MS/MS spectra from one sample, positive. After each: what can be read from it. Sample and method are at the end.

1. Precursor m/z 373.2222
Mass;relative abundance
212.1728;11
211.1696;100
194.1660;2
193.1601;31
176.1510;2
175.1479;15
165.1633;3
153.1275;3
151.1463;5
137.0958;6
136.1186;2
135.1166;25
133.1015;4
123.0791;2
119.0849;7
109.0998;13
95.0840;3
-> The ion is C19H33O7+. A better scan would help confirm this. tR 3.0 min.

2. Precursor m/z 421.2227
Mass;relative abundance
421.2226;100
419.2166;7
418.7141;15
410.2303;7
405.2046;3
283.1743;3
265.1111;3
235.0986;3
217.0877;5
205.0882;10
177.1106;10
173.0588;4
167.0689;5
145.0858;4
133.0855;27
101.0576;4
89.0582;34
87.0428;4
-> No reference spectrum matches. Formula: undetermined. Small ions: 145.0858 C7H13O3+, 133.0855 C6H13O3+. tR 3.0 min.

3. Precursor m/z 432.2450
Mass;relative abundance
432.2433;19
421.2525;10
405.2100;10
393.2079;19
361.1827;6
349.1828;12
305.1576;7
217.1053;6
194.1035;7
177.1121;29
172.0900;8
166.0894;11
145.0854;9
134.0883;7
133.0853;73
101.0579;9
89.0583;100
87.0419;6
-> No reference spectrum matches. Formula: undetermined. Small ions: 145.0854 C7H13O3+, 133.0853 C6H13O3+. tR 3.0 min.

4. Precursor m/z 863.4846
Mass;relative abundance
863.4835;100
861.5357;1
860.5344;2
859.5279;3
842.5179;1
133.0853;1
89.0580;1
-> Tentative composition C37H76NaO20+. Another ion of the same compound would help confirm this. tR 3.0 min.

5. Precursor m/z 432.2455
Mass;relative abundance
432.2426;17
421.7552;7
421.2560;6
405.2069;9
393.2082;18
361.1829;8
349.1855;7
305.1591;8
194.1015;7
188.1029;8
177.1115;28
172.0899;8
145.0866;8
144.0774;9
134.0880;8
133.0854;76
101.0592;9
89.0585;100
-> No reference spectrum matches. Formula: undetermined. Small ions: 133.0854 C6H13O3+, 101.0592 C5H9O2+. tR 3.0 min.

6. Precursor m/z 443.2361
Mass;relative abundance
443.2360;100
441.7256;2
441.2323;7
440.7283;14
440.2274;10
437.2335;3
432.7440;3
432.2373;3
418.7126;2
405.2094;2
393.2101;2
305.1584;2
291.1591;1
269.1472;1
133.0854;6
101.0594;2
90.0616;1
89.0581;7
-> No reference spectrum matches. Formula: undetermined. Small ions: 133.0854 C6H13O3+, 101.0594 C5H9O2+. tR 3.0 min.

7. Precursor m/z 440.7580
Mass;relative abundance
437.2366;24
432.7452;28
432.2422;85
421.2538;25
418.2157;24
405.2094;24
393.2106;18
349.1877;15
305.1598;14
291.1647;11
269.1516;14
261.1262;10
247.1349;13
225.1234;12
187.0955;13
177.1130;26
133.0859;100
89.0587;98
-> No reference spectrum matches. Formula: undetermined. Small ions: 133.0859 C6H13O3+, 89.0587 C4H9O2+. tR 3.0 min.

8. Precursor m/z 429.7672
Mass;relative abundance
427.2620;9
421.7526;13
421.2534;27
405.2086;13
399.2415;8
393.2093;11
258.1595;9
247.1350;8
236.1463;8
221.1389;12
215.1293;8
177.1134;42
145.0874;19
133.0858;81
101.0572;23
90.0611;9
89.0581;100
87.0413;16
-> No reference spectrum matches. Formula: undetermined. Small ions: 133.0858 C6H13O3+. tR 3.0 min.

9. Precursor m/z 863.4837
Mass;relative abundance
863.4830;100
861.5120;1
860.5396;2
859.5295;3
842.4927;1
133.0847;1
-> Tentative composition C37H76NaO20+. Another ion of the same compound would help confirm this. tR 3.0 min.

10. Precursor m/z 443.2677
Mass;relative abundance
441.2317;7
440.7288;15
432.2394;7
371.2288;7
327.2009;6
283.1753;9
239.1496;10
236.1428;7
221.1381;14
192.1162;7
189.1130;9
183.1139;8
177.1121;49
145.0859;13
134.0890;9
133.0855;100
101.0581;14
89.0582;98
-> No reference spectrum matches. Formula: undetermined. Small ions: 145.0859 C7H13O3+, 133.0855 C6H13O3+. tR 3.0 min.

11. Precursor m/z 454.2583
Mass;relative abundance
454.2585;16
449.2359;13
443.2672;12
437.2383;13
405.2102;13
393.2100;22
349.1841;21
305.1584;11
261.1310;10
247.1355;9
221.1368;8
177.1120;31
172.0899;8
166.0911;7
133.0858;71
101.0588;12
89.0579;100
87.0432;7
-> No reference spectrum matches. Formula: undetermined. Small ions: 133.0858 C6H13O3+, 87.0432 C4H7O2+. tR 3.0 min.

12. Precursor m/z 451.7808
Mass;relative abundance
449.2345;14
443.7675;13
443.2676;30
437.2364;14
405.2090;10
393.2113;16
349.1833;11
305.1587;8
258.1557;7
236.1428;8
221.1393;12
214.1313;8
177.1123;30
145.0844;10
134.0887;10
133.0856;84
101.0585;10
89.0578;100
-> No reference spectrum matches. Formula: undetermined. Small ions: 133.0856 C6H13O3+. tR 3.0 min.

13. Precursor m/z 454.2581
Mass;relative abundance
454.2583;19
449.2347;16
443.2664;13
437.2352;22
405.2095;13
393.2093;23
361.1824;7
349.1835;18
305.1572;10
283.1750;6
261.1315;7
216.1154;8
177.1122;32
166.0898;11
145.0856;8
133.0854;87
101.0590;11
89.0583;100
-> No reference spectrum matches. Formula: undetermined. Small ions: 145.0856 C7H13O3+, 133.0854 C6H13O3+. tR 3.0 min.

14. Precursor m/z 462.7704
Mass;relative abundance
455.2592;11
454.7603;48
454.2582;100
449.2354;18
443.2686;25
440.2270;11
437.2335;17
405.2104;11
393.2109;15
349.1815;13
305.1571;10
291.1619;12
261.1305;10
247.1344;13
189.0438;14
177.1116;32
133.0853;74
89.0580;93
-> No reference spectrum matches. Formula: undetermined. Small ions: 133.0853 C6H13O3+. tR 3.0 min.

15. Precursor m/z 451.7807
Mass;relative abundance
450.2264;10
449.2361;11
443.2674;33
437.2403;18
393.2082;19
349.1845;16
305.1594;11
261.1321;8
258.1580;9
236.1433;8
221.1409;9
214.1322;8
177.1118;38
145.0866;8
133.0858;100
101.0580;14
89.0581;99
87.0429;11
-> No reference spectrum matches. Formula: undetermined. Small ions: 133.0858 C6H13O3+, 87.0429 C4H7O2+. tR 3.0 min.

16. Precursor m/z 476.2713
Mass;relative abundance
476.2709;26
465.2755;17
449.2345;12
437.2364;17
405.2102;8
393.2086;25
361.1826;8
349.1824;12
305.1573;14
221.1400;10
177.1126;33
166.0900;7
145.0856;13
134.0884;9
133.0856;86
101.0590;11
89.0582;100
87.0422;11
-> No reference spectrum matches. Formula: undetermined. Small ions: 145.0856 C7H13O3+, 133.0856 C6H13O3+. tR 3.1 min.

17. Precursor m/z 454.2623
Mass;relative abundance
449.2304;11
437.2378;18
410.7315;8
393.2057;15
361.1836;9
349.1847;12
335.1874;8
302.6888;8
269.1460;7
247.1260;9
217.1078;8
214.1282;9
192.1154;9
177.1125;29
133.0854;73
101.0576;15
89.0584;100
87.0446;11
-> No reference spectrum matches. Formula: undetermined. Small ions: 133.0854 C6H13O3+. tR 3.1 min.

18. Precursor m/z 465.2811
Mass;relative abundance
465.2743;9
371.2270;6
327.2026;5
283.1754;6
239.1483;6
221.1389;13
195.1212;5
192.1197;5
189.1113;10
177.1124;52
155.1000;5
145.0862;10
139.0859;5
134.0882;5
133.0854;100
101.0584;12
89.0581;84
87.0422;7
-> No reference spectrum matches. Formula: undetermined. Small ions: 139.0859 C7H11N2O+, 133.0854 C6H13O3+. tR 3.1 min.

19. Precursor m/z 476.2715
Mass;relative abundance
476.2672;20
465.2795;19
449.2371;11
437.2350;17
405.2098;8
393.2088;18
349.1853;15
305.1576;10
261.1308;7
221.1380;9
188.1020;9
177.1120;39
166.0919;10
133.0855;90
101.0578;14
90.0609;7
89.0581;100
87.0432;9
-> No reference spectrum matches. Formula: undetermined. Small ions: 133.0855 C6H13O3+, 87.0432 C4H7O2+. tR 3.1 min.

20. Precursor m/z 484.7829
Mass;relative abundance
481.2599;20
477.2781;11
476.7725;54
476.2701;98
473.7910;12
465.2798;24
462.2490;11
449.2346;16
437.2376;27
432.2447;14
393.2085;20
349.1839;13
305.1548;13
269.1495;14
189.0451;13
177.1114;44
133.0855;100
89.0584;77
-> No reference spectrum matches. Formula: undetermined. Small ions: 133.0855 C6H13O3+. tR 3.1 min.

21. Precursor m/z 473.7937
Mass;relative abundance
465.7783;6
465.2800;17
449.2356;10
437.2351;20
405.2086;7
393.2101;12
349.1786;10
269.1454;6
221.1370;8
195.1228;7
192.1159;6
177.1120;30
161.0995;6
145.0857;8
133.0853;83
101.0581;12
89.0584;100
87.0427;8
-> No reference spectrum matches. Formula: undetermined. Small ions: 145.0857 C7H13O3+, 133.0853 C6H13O3+. tR 3.1 min.

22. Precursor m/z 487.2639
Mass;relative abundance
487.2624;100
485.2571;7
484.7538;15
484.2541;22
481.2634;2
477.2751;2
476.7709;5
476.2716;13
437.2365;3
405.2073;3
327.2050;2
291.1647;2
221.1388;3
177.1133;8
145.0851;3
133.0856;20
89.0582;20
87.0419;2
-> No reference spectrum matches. Formula: undetermined. Small ions: 145.0851 C7H13O3+, 133.0856 C6H13O3+. tR 3.1 min.

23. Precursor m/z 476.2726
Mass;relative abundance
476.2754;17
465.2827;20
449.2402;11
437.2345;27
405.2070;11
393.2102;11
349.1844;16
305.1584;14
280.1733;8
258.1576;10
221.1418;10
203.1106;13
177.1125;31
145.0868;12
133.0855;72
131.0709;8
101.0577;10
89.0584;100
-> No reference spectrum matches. Formula: undetermined. Small ions: 133.0855 C6H13O3+. tR 3.1 min.

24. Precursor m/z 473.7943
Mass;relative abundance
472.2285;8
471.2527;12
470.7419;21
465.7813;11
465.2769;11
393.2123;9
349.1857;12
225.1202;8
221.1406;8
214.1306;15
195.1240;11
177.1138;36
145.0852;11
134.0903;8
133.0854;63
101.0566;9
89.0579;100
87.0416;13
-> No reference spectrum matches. Formula: undetermined. Small ions: 145.0852 C7H13O3+, 133.0854 C6H13O3+. tR 3.1 min.

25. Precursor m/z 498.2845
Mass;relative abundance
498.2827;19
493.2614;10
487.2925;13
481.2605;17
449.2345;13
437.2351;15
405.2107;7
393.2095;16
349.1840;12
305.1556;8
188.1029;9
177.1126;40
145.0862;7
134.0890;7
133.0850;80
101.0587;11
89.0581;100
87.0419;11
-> Tentative composition C29H40NO6+. A better scan would help confirm this. tR 3.1 min.
